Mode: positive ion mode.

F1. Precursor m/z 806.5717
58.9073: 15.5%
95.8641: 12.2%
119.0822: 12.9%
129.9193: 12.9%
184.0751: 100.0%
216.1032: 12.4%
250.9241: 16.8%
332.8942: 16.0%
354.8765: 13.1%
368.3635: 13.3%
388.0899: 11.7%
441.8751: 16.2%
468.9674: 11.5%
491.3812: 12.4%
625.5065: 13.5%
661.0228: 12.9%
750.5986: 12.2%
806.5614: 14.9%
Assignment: Tentatively the lipid PC 38:6 (C46H80NO8P, [M+H]+). Elutes at 7.4 min.

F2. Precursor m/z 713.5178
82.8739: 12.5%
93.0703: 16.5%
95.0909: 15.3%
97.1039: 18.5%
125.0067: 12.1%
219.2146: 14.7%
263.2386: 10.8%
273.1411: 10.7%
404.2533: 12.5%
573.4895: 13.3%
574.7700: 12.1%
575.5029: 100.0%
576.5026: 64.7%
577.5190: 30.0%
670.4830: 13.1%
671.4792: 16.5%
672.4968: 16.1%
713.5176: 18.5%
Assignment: By mass alone: 93.0703 C7H9+. Formula: undetermined. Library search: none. Elutes at 8.3 min.

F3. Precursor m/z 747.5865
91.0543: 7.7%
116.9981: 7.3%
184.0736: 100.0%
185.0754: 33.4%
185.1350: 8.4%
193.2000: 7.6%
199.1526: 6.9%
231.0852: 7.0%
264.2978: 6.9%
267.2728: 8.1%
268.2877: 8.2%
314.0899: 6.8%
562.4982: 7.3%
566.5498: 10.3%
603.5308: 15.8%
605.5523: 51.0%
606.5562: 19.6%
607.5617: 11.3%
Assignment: By mass alone: 91.0543 C7H7+. Formula: undetermined. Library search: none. Elutes at 8.0 min.

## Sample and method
Acquired on: maXis
Sample: run type: blank
Data set: 3D WinCF Tubes
